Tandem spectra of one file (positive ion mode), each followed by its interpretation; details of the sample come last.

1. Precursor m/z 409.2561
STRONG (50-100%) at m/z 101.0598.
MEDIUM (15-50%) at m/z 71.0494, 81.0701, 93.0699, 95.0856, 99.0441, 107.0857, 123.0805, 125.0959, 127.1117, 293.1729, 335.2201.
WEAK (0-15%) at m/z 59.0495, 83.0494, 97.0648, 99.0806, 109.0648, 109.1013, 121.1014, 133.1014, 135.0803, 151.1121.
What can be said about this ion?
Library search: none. Candidate ion formulas, none certain: C21H38NaO6+, score 0.37; C21H36F3O4+, score 0.09. Fragments with one fitting formula: 151.1121 C10H15O+, 133.1014 C10H13+, 127.1117 C8H15O+, 123.0805 C8H11O+, 121.1014 C9H13+, 109.1013 C8H13+, 109.0648 C7H9O+, 107.0857 C8H11+, 101.0598 C5H9O2+, 99.0806 C6H11O+, 99.0441 C5H7O2+, 97.0648 C6H9O+, 95.0856 C7H11+, 93.0699 C7H9+, 83.0494 C5H7O+, 81.0701 C6H9+, 71.0494 C4H7O+, 59.0495 C3H7O+. RT = 4.6 min

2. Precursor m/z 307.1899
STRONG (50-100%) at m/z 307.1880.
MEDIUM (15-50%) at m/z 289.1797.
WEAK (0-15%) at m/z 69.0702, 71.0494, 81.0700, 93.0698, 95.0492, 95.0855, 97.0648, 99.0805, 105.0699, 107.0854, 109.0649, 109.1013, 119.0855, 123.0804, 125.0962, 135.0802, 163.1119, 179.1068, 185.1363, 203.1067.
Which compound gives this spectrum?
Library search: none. No formula scored well. Losses from the precursor: H2O to 289.1797. Fragments with one fitting formula: 163.1119 C11H15O+, 125.0962 C8H13O+, 123.0804 C8H11O+, 119.0855 C9H11+, 109.1013 C8H13+, 109.0649 C7H9O+, 107.0854 C8H11+, 105.0699 C8H9+, 99.0805 C6H11O+, 97.0648 C6H9O+, 95.0855 C7H11+, 95.0492 C6H7O+, 93.0698 C7H9+, 81.0700 C6H9+, 71.0494 C4H7O+, 69.0702 C5H9+. RT = 4.6 min

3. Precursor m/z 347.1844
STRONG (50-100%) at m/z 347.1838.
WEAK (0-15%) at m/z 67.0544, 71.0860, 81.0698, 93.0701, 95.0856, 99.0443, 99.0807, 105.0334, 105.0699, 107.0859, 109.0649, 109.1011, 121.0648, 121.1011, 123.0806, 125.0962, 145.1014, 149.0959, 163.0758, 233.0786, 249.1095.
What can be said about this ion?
Ion formula probably C18H28NaO5+. This scan alone may not settle the call. (p = 0.71). RT = 4.5 min.
Peak assignments: 347.1838: C18H28NaO5+ (precursor) | 249.1095: C12H18NaO4+ | 233.0786: C11H14NaO4+ | 163.0758: C10H11O2+ | 149.0959: C10H13O+ | 145.1014: C11H13+ | 125.0962: C8H13O+ | 123.0806: C8H11O+ | 121.1011: C9H13+ | 121.0648: C8H9O+ | 109.1011: C8H13+ | 109.0649: C7H9O+ | 107.0859: C8H11+ | 105.0699: C8H9+ | 105.0334: C7H5O+ | 99.0807: C6H11O+ | 99.0443: C5H7O2+ | 95.0856: C7H11+ | 93.0701: C7H9+ | 81.0698: C6H9+ | 71.0860: C5H11+ | 67.0544: C5H7+

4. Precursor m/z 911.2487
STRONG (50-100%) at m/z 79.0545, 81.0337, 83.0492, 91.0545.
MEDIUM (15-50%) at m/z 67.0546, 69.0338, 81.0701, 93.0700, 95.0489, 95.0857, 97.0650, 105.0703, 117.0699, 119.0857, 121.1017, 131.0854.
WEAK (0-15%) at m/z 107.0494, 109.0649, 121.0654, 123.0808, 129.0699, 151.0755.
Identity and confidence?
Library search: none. No formula scored well. Fragments with one fitting formula: 131.0854 C10H11+, 129.0699 C10H9+, 123.0808 C8H11O+, 121.1017 C9H13+, 121.0654 C8H9O+, 119.0857 C9H11+, 117.0699 C9H9+, 109.0649 C7H9O+, 107.0494 C7H7O+, 105.0703 C8H9+, 97.0650 C6H9O+, 95.0857 C7H11+, 93.0700 C7H9+, 91.0545 C7H7+, 83.0492 C5H7O+, 81.0701 C6H9+, 81.0337 C5H5O+, 79.0545 C6H7+, 69.0338 C4H5O+, 67.0546 C5H7+. RT = 4.6 min

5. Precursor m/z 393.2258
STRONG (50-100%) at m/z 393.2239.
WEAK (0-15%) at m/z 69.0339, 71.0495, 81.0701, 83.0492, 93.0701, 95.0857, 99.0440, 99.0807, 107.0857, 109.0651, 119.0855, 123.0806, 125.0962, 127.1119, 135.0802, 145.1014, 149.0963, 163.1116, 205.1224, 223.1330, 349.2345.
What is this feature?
C20H34NaO6+; most likely C20H34O6 as [M+Na]+. No structure assigned. (p = 0.73). RT = 4.6 min.
Peak assignments: 393.2239: C20H34NaO6+ (precursor) | 349.2345: C19H34NaO4+ | 223.1330: C13H19O3+ | 205.1224: C13H17O2+ | 163.1116: C11H15O+ | 149.0963: C10H13O+ | 145.1014: C11H13+ | 135.0802: C9H11O+ | 127.1119: C8H15O+ | 125.0962: C8H13O+ | 123.0806: C8H11O+ | 119.0855: C9H11+ | 109.0651: C7H9O+ | 107.0857: C8H11+ | 99.0807: C6H11O+ | 99.0440: C5H7O2+ | 95.0857: C7H11+ | 93.0701: C7H9+ | 83.0492: C5H7O+ | 81.0701: C6H9+ | 71.0495: C4H7O+ | 69.0339: C4H5O+

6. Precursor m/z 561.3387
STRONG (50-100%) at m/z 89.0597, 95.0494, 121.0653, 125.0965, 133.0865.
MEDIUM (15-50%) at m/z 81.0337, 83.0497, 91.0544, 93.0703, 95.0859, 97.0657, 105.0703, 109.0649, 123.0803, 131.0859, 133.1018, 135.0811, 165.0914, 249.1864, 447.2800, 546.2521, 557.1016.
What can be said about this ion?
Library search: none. Candidate ion formulas, none certain: C30H50NaO8+, score 0.21; C27H49N2O10+, score 0.15. Fragments with one fitting formula: 135.0811 C9H11O+, 133.1018 C10H13+, 133.0865 C6H13O3+, 131.0859 C10H11+, 125.0965 C8H13O+, 121.0653 C8H9O+, 109.0649 C7H9O+, 105.0703 C8H9+, 95.0859 C7H11+, 95.0494 C6H7O+, 93.0703 C7H9+, 91.0544 C7H7+, 89.0597 C4H9O2+, 83.0497 C5H7O+, 81.0337 C5H5O+. RT = 4.5 min

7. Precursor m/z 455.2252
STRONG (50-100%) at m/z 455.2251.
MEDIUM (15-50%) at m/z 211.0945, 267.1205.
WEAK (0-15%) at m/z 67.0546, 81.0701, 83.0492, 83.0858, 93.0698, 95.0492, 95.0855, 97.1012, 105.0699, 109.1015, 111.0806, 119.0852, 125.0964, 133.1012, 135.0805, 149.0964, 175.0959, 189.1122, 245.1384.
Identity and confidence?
Ion formula probably C21H36NaO9+. RT = 4.6 min.
Peak assignments: 455.2251: C21H36NaO9+ (precursor) | 267.1205: C12H20NaO5+ | 245.1384: C12H21O5+ | 211.0945: C9H16NaO4+ | 189.1122: C9H17O4+ | 175.0959: C8H15O4+ | 149.0964: C10H13O+ | 135.0805: C9H11O+ | 133.1012: C10H13+ | 125.0964: C8H13O+ | 119.0852: C9H11+ | 111.0806: C7H11O+ | 109.1015: C8H13+ | 105.0699: C8H9+ | 97.1012: C7H13+ | 95.0855: C7H11+ | 95.0492: C6H7O+ | 93.0698: C7H9+ | 83.0858: C6H11+ | 83.0492: C5H7O+ | 81.0701: C6H9+ | 67.0546: C5H7+

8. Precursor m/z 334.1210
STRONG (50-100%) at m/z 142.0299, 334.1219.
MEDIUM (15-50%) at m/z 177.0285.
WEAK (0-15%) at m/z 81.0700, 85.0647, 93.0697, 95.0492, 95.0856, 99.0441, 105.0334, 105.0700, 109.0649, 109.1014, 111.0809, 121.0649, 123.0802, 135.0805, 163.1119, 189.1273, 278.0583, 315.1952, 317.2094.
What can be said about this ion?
C12H26NNaO4PS+; most likely C12H26NO4PS as [M+Na]+. No structure assigned. This ion alone may not settle the call. (p = 0.83). RT = 4.6 min.
Peak assignments: 334.1219: C12H26NNaO4PS+ (precursor) | 278.0583: C8H18NNaO4PS+ | 177.0285: C4H11NaO4P+ | 163.1119: C11H15O+ | 142.0299: C4H9NNaOS+ | 135.0805: C9H11O+ | 123.0802: C8H11O+ | 121.0649: C8H9O+ | 109.0649: C7H9O+ | 105.0700: C8H9+ | 95.0856: C7H11+ | 95.0492: C6H7O+ | 93.0697: C7H9+ | 85.0647: C5H9O+

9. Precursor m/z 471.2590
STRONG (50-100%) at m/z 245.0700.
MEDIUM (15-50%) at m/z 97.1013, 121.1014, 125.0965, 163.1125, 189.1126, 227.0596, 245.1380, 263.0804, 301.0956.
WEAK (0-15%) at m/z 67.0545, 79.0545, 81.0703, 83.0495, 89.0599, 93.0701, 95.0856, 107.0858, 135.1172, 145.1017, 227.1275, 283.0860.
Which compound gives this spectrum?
C24H39O9+; most likely C24H38O9 as [M+H]+. No structure assigned. (p = 0.74). RT = 4.5 min.
Peak assignments: 245.1380: C12H21O5+ | 227.1275: C12H19O4+ | 189.1126: C9H17O4+ | 163.1125: C11H15O+ | 145.1017: C11H13+ | 135.1172: C10H15+ | 125.0965: C8H13O+ | 121.1014: C9H13+ | 107.0858: C8H11+ | 97.1013: C7H13+ | 95.0856: C7H11+ | 93.0701: C7H9+ | 89.0599: C4H9O2+ | 83.0495: C5H7O+ | 81.0703: C6H9+ | 79.0545: C6H7+ | 67.0545: C5H7+

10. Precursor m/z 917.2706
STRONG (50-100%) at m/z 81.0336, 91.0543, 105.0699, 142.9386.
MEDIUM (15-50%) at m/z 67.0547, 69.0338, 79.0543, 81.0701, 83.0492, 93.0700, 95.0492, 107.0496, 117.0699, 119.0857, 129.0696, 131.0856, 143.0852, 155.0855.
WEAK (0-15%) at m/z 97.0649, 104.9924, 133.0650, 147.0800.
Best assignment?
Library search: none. No formula scored well. Fragments with one fitting formula: 155.0855 C12H11+, 143.0852 C11H11+, 131.0856 C10H11+, 129.0696 C10H9+, 119.0857 C9H11+, 117.0699 C9H9+, 107.0496 C7H7O+, 105.0699 C8H9+, 97.0649 C6H9O+, 95.0492 C6H7O+, 93.0700 C7H9+, 91.0543 C7H7+, 83.0492 C5H7O+, 81.0701 C6H9+, 81.0336 C5H5O+, 79.0543 C6H7+, 69.0338 C4H5O+, 67.0547 C5H7+. RT = 4.6 min

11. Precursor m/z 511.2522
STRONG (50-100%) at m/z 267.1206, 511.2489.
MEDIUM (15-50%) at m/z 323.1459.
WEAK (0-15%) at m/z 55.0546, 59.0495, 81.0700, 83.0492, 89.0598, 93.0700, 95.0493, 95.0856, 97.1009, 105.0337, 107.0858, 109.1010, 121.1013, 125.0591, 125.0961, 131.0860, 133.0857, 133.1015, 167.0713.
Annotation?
Ion formula probably C24H40NaO10+. (p = 0.88). RT = 4.6 min.
Peak assignments: 511.2489: C24H40NaO10+ (precursor) | 323.1459: C15H24NaO6+ | 267.1206: C12H20NaO5+ | 167.0713: C9H11O3+ | 133.1015: C10H13+ | 133.0857: C6H13O3+ | 131.0860: C10H11+ | 125.0961: C8H13O+ | 125.0591: C7H9O2+ | 121.1013: C9H13+ | 109.1010: C8H13+ | 107.0858: C8H11+ | 105.0337: C7H5O+ | 97.1009: C7H13+ | 95.0856: C7H11+ | 95.0493: C6H7O+ | 93.0700: C7H9+ | 89.0598: C4H9O2+ | 83.0492: C5H7O+ | 81.0700: C6H9+ | 59.0495: C3H7O+ | 55.0546: C4H7+

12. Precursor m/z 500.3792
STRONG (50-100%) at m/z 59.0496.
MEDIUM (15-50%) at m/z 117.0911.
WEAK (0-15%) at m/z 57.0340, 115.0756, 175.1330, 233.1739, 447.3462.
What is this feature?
[M+NH4]+ of C24H50O9, probably PPG (8), CC(O)COC(C)COC(C)COC(C)COC(C)COC(C)COC(C)COC(C)CO. Class: Organooxygen compounds. (p = 0.72). RT = 4.6 min.
Possible structures for C24H50O9 [M+NH4]+ (probability): PPG (8), CC(O)COC(C)COC(C)COC(C)COC(C)COC(C)COC(C)COC(C)CO, p=0.72 | CC(O)COC(C)COC(C)COC(C)COCC(C)OCC(C)OCC(C)OCC(C)O, p=0.06 | not listed, p=0.22
Peak assignments: 175.1330: C9H19O3+ | 117.0911: C6H13O2+ | 115.0756: C6H11O2+ | 59.0496: C3H7O+ | 57.0340: C3H5O+

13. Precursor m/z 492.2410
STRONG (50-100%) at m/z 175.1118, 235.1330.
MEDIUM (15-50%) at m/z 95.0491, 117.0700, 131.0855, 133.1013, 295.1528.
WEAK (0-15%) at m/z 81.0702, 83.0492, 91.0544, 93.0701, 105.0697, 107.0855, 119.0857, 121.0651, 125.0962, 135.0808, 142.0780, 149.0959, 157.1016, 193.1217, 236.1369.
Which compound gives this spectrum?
C22H38NO11+; most likely C22H34O11 as [M+NH4]+. No structure assigned. (p = 0.78). RT = 4.6 min.
Peak assignments: 235.1330: C14H19O3+ | 193.1217: C12H17O2+ | 175.1118: C12H15O+ | 157.1016: C12H13+ | 149.0959: C10H13O+ | 135.0808: C9H11O+ | 133.1013: C10H13+ | 131.0855: C10H11+ | 125.0962: C8H13O+ | 121.0651: C8H9O+ | 117.0700: C9H9+ | 107.0855: C8H11+ | 105.0697: C8H9+ | 95.0491: C6H7O+ | 93.0701: C7H9+ | 91.0544: C7H7+ | 81.0702: C6H9+

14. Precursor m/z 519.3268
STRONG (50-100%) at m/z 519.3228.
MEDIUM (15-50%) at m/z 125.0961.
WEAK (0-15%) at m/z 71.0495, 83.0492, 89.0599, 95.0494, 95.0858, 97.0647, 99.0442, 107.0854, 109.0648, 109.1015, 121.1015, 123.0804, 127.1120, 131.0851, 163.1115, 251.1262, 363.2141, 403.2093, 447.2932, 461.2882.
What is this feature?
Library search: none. No formula scored well. Fragments with one fitting formula: 131.0851 C10H11+, 127.1120 C8H15O+, 125.0961 C8H13O+, 123.0804 C8H11O+, 121.1015 C9H13+, 109.1015 C8H13+, 109.0648 C7H9O+, 107.0854 C8H11+, 99.0442 C5H7O2+, 95.0858 C7H11+, 95.0494 C6H7O+, 89.0599 C4H9O2+, 83.0492 C5H7O+, 71.0495 C4H7O+. RT = 4.6 min

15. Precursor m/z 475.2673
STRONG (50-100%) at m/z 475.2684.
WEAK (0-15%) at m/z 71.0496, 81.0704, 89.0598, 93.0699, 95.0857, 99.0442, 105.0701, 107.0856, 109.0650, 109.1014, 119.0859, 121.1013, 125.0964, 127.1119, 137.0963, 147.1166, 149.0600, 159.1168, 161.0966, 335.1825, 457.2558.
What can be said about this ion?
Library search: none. Candidate ion formulas, none certain: C25H40NaO7+, score 0.43; C31H39O2S+, score 0.25. Fragments with one fitting formula: 159.1168 C12H15+, 147.1166 C11H15+, 137.0963 C9H13O+, 127.1119 C8H15O+, 125.0964 C8H13O+, 121.1013 C9H13+, 119.0859 C9H11+, 109.1014 C8H13+, 109.0650 C7H9O+, 107.0856 C8H11+, 105.0701 C8H9+, 99.0442 C5H7O2+, 95.0857 C7H11+, 93.0699 C7H9+, 89.0598 C4H9O2+, 81.0704 C6H9+, 71.0496 C4H7O+. RT = 4.5 min

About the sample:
MS platform: Q Exactive
Method: C18 RP-UHPLC Q Exactive positive
Run type: blank
Dataset: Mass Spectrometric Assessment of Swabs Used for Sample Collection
Tags: Swab, metabolomics, GNPS, feces
MassIVE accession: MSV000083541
